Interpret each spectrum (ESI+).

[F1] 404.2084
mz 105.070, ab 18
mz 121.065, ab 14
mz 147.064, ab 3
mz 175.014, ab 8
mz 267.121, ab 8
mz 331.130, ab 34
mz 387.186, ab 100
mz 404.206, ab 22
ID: Ion formula probably C22H30NO6+. RT 40 s.

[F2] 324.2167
mz 149.023, ab 42, ion C8H5O3+
mz 156.080, ab 2, ion C11H10N+
mz 205.083, ab 17
mz 223.102, ab 4
mz 279.087, ab 2
mz 279.101, ab 5
mz 279.157, ab 49, ion C16H23O4+ (loss of C2H7N)
mz 289.168, ab 3
mz 307.235, ab 4
mz 324.216, ab 100, ion C18H30NO4+ (precursor)
ID: Ion formula probably C18H30NO4+. This scan alone may not settle the call. (p = 0.89). RT 68 s.

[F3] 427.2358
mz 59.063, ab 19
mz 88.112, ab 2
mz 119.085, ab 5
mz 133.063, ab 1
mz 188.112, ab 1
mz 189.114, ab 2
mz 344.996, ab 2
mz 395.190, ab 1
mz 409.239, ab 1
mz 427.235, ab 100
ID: Low-mass fragments fit 119.085 C9H11+, 88.112 C5H14N+. No confident formula. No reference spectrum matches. RT 69 s.

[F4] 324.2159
mz 149.023, ab 54, ion C8H5O3+
mz 205.084, ab 29
mz 279.097, ab 2
mz 279.160, ab 55, ion C16H23O4+ (loss of C2H7N)
mz 279.185, ab 3
mz 307.148, ab 2
mz 307.232, ab 5
mz 324.217, ab 100, ion C18H30NO4+ (precursor)
ID: The ion is C18H30NO4+. This scan alone may not settle the call. (p = 0.94). RT 80 s.

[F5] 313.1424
mz 59.063, ab 4
mz 91.054, ab 74, ion C7H7+
mz 121.027, ab 5
mz 149.022, ab 100, ion C8H5O3+
mz 165.129, ab 4
mz 205.084, ab 32
mz 239.064, ab 4
mz 277.241, ab 3
mz 295.243, ab 14
mz 313.146, ab 36, ion C19H21O4+ (precursor)
ID: [M+H]+ of C19H20O4; probably Benzyl butyl phthalate, CCCCOC(=O)c1ccccc1C(=O)OCc1ccccc1 or a near isomer. This scan alone may not settle the call. (p = 0.79). RT 85 s.
Ranked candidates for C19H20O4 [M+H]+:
  Benzyl butyl phthalate, CCCCOC(=O)c1ccccc1C(=O)OCc1ccccc1 79%
  other 21%

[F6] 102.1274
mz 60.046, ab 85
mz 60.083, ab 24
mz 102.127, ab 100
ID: Ion formula probably C6H16N+. RT 93 s.

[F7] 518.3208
mz 104.108, ab 3
mz 146.978, ab 2
mz 313.271, ab 3
mz 441.314, ab 1
mz 459.247, ab 29, ion C21H41NaO7P+ (loss of C3H9N)
mz 518.321, ab 100, ion C24H50NNaO7P+ (precursor)
ID: A weak lead: LPC 16:0, C24H50NO7P, [M+Na]+. (p = 0.61). RT 94 s.

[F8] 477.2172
mz 117.009, ab 4
mz 147.019, ab 4
mz 165.030, ab 11, ion C5H10O4P+
mz 183.041, ab 22
mz 229.001, ab 46, ion C5H11O6P2+
mz 379.104, ab 13
mz 435.169, ab 100, ion C19H33O7P2+ (loss of C3H6)
mz 477.215, ab 64, ion C22H39O7P2+ (precursor)
ID: Ion formula probably C22H39O7P2+. Class: Benzene and substituted derivatives. (p = 0.74). RT 96 s.

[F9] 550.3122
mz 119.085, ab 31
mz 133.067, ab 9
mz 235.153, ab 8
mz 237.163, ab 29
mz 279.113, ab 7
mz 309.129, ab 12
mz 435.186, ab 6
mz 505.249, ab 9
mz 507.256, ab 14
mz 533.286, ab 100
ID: Precursor loses NH3 to 533.286. Candidate ion formulas, none certain: C28H44N3O8+ (score 0.80, explains 75%); C32H44N3O3S+ (score 0.12, explains 83%). If C28H44N3O8+: peaks explained: 533.286 C28H41N2O8+, 309.129 C11H21N2O8+, 279.113 C17H15N2O2+, 237.163 C18H21+, 235.153 C11H23O5+, 119.085 C9H11+. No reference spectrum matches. RT 96 s.

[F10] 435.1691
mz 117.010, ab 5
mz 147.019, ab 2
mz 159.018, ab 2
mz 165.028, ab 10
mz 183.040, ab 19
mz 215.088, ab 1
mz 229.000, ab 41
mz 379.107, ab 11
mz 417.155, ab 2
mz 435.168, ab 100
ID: Ion formula probably C19H33O7P2+. This scan alone may not settle the call. RT 106 s.

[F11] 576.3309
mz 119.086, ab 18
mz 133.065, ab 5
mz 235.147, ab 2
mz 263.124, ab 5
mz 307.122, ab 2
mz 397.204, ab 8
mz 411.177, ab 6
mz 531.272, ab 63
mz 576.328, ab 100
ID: Precursor loses C2H7N to 531.272. Low-mass fragments fit 119.086 C9H11+. No confident formula. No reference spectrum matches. RT 143 s.

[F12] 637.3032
mz 337.024, ab 8
mz 393.086, ab 9, ion C15H23O8P2+
mz 469.118, ab 6, ion C21H27O8P2+
mz 525.180, ab 27, ion C25H35O8P2+
mz 581.242, ab 74, ion C29H43O8P2+ (loss of C4H8)
mz 637.304, ab 100, ion C33H51O8P2+ (precursor)
ID: Ion formula probably C33H51O8P2+. This ion alone may not settle the call. (p = 0.72). RT 161 s.

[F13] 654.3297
mz 337.023, ab 3
mz 393.086, ab 4, ion C15H23O8P2+
mz 469.117, ab 3
mz 525.178, ab 11, ion C25H35O8P2+
mz 581.240, ab 27, ion C29H43O8P2+ (loss of C4H11N)
mz 637.303, ab 100, ion C33H51O8P2+ (loss of NH3)
mz 654.329, ab 11, ion C33H54NO8P2+ (precursor)
ID: Tentatively CC(C)(C)c1ccc(OP2(=O)OCC3(CO2)COP(=O)(Oc2ccc(C(C)(C)C)cc2C(C)(C)C)OC3)c(C(C)(C)C)c1 (C33H50O8P2, [M+NH4]+). (p = 0.63). RT 162 s.
Ranked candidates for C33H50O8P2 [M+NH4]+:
  CC(C)(C)c1ccc(OP2(=O)OCC3(CO2)COP(=O)(Oc2ccc(C(C)(C)C)cc2C(C)(C)C)OC3)c(C(C)(C)C)c1 63%
  other 37%

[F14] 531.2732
mz 119.086, ab 44, ion C9H11+
mz 133.065, ab 9, ion C9H9O+
mz 235.147, ab 3, ion C18H19+
mz 243.100, ab 2, ion C15H15O3+
mz 263.127, ab 10, ion C15H19O4+
mz 307.116, ab 5, ion C16H19O6+
mz 397.200, ab 12, ion C24H29O5+
mz 411.179, ab 8, ion C24H27O6+
mz 531.274, ab 100, ion C33H39O6+ (precursor)
ID: Ion formula probably C33H39O6+. This ion alone may not settle the call. (p = 0.58). RT 169 s.

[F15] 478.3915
mz 88.076, ab 3, ion C4H10NO+
mz 88.112, ab 74, ion C5H14N+
mz 165.095, ab 3
mz 281.057, ab 4
mz 401.362, ab 2
mz 437.288, ab 2
mz 443.332, ab 5
mz 478.386, ab 100, ion C29H52NO4+ (precursor)
ID: Ion formula probably C29H52NO4+. This scan alone may not settle the call. (p = 0.82). RT 175 s.

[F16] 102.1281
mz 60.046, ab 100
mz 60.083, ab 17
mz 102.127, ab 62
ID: Ion formula probably C6H16N+. RT 176 s.

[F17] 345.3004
mz 71.088, ab 3
mz 85.102, ab 3
mz 95.086, ab 3
mz 253.253, ab 24, ion C17H33O+ (loss of C3H8O3)
mz 271.260, ab 6
mz 285.165, ab 4
mz 327.288, ab 100, ion C20H39O3+ (loss of H2O)
mz 328.078, ab 6
mz 345.300, ab 41, ion C20H41O4+ (precursor)
ID: A weak lead: MG 17:0, C20H40O4, [M+H]+. This scan alone may not settle the call. (p = 0.58). RT 189 s.

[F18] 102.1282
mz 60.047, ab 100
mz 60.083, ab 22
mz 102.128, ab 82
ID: Ion formula probably C6H16N+. RT 207 s.

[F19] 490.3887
mz 83.085, ab 1, ion C6H11+
mz 100.112, ab 30, ion C6H14N+
mz 149.023, ab 2, ion C8H5O3+
mz 313.268, ab 4
mz 318.105, ab 2
mz 363.310, ab 3
mz 455.326, ab 5
mz 455.349, ab 3, ion C30H47O3+ (loss of H2O + NH3)
mz 473.340, ab 2
mz 490.386, ab 100, ion C30H52NO4+ (precursor)
ID: C30H52NO4+; most likely C30H51NO4 as [M+H]+. No structure assigned. Class: Steroids and steroid derivatives. This scan alone may not settle the call. (p = 0.74). RT 210 s.

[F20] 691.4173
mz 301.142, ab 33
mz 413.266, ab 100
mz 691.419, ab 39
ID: The ion is C40H60NaO8+. This scan alone may not settle the call. (p = 0.93). RT 229 s.

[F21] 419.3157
mz 57.072, ab 5
mz 71.087, ab 13
mz 85.102, ab 10, ion C6H13+
mz 127.147, ab 13, ion C9H19+
mz 149.023, ab 55, ion C8H5O3+
mz 167.033, ab 5, ion C8H7O4+
mz 275.164, ab 16, ion C17H23O3+
mz 293.177, ab 14
mz 363.114, ab 4
mz 419.316, ab 100, ion C26H43O4+ (precursor)
ID: [M+H]+ of C26H42O4; probably Diisononyl phthalate, CC(C)CCCCCCOC(=O)c1ccccc1C(=O)OCCCCCCC(C)C or a near isomer. Class: Benzene and substituted derivatives. (p = 0.76). RT 280 s.
Ranked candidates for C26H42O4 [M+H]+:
  Diisononyl phthalate, CC(C)CCCCCCOC(=O)c1ccccc1C(=O)OCCCCCCC(C)C 76%
  Bis(3,5,5-trimethylhexyl) phthalate, CC(CCOC(=O)c1ccccc1C(=O)OCCC(C)CC(C)(C)C)CC(C)(C)C 8%
  other 16%

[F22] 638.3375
mz 271.206, ab 10, ion C19H27O+
mz 279.115, ab 9, ion C15H20O3P+
mz 335.177, ab 14
mz 453.122, ab 12, ion C21H27O7P2+
mz 509.184, ab 26, ion C25H35O7P2+
mz 565.247, ab 38, ion C29H43O7P2+ (loss of C4H11N)
mz 621.310, ab 100, ion C33H51O7P2+ (loss of NH3)
mz 623.131, ab 17
mz 623.320, ab 11
mz 638.336, ab 9, ion C33H54NO7P2+ (precursor)
ID: Ion formula probably C33H54NO7P2+. (p = 0.59). RT 284 s.
Ranked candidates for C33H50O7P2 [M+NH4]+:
  CC(C)(C)c1ccc(OP2OCC3(CO2)COP(=O)(Oc2ccc(C(C)(C)C)cc2C(C)(C)C)OC3)c(C(C)(C)C)c1 39%
  other 61%

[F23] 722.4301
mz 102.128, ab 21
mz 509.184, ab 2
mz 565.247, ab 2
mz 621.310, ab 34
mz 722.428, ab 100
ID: Low-mass fragments fit 102.128 C6H16N+. Candidate ion formulas, none certain: C35H64NO14+ (score 0.22, explains 89%). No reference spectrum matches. RT 290 s.

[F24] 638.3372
mz 335.177, ab 4
mz 453.123, ab 5, ion C21H27O7P2+
mz 509.186, ab 19, ion C25H35O7P2+
mz 565.248, ab 21, ion C29H43O7P2+ (loss of C4H11N)
mz 621.310, ab 100, ion C33H51O7P2+ (loss of NH3)
mz 638.337, ab 18, ion C33H54NO7P2+ (precursor)
ID: Ion formula probably C33H54NO7P2+. (p = 0.59). RT 294 s.
Ranked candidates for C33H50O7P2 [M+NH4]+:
  CC(C)(C)c1ccc(OP2OCC3(CO2)COP(=O)(Oc2ccc(C(C)(C)C)cc2C(C)(C)C)OC3)c(C(C)(C)C)c1 39%
  other 61%

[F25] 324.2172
mz 149.023, ab 66, ion C8H5O3+
mz 205.085, ab 30
mz 279.158, ab 56, ion C16H23O4+ (loss of C2H7N)
mz 324.215, ab 100, ion C18H30NO4+ (precursor)
ID: The ion is C18H30NO4+. This scan alone may not settle the call. (p = 0.95). RT 303 s.

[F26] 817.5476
mz 163.110, ab 5
mz 219.173, ab 10
mz 470.214, ab 3, ion C26H32NO7+
mz 564.342, ab 3, ion C33H46N3O5+
mz 576.269, ab 13, ion C32H38N3O7+
mz 632.323, ab 28
mz 688.393, ab 52, ion C40H54N3O7+
mz 744.458, ab 15, ion C44H62N3O7+ (loss of C4H11N)
mz 800.513, ab 7
mz 817.542, ab 100, ion C48H73N4O7+ (precursor)
ID: Ion formula probably C48H73N4O7+. This scan alone may not settle the call. (p = 0.68). RT 307 s.

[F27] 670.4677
mz 119.085, ab 10, ion C9H11+
mz 385.294, ab 14, ion C22H41O5+
mz 495.396, ab 5, ion C37H51+
mz 501.350, ab 6
mz 519.358, ab 18
mz 653.467, ab 100, ion C40H63NO6+•
ID: Ion formula probably C40H64NO7+. This scan alone may not settle the call. (p = 0.64). RT 312 s.

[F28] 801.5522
mz 219.174, ab 88, ion C15H23O+
mz 728.467, ab 3
mz 784.523, ab 19, ion C48H70N3O6+ (loss of NH3)
mz 801.551, ab 100, ion C48H73N4O6+ (precursor)
ID: Tentatively Irganox 3114, CC(C)(C)c1cc(Cn2c(=O)n(Cc3cc(C(C)(C)C)c(O)c(C(C)(C)C)c3)c(=O)n(Cc3cc(C(C)(C)C)c(O)c(C(C)(C)C)c3)c2=O)cc(C(C)(C)C)c1O (C48H69N3O6, [M+NH4]+). Class: Benzene and substituted derivatives. (p = 0.65). RT 330 s.
Ranked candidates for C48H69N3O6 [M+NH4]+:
  Irganox 3114, CC(C)(C)c1cc(Cn2c(=O)n(Cc3cc(C(C)(C)C)c(O)c(C(C)(C)C)c3)c(=O)n(Cc3cc(C(C)(C)C)c(O)c(C(C)(C)C)c3)c2=O)cc(C(C)(C)C)c1O 65%
  other 35%

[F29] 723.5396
mz 540.476, ab 13
mz 664.467, ab 21, ion C36H68NNaO6P+ (loss of C3H9N)
mz 721.264, ab 1
mz 723.539, ab 100, ion C39H77N2NaO6P+ (precursor)
ID: Probably SM 34:2;O2, C39H77N2O6P, as [M+Na]+. (p = 0.82). RT 332 s.

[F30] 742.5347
mz 184.070, ab 4
mz 279.157, ab 4, ion C16H23O4+
mz 352.357, ab 5, ion C23H46NO+
mz 429.370, ab 5, ion C29H49O2+
mz 447.352, ab 8
mz 599.503, ab 76, ion C39H67O4+
mz 683.410, ab 8
mz 683.473, ab 4
mz 725.514, ab 14, ion C41H74O8P+ (loss of NH3)
mz 742.535, ab 100, ion C41H77NO8P+ (precursor)
ID: C41H77NO8P+; most likely C41H73O8P as [M+NH4]+. No structure assigned. Class: Glycerophospholipids. (p = 0.83). RT 332 s.
Ranked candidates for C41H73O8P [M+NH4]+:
  CCCCCC=CCC=CCC=CCC=CCCCC(=O)OC(COC(=O)CCCCCCCCCCCCCCC)COP(=O)(O)OCC 52%
  CCCCCC=CCC=CCC=CCC=CCCCC(=O)OCC(COP(=O)(O)OCC)OC(=O)CCCCCCCCCCCCCCC (in silico) 3%
  other 45%

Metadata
Run type: pooled QC
Dataset: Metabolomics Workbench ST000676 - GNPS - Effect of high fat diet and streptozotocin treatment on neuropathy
